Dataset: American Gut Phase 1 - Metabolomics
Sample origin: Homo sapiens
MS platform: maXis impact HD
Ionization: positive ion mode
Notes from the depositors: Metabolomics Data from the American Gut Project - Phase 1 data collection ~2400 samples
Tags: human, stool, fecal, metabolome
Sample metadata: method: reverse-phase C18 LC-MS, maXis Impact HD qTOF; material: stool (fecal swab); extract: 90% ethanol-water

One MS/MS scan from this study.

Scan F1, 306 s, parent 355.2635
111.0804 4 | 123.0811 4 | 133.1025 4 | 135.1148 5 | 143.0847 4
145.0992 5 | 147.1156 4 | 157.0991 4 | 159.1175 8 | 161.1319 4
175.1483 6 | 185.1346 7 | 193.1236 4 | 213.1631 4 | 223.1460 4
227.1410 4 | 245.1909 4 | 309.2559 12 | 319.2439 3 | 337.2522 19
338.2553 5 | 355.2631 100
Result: Ion formula C24H35O2+; adduct and structure open. A better scan would help confirm this.
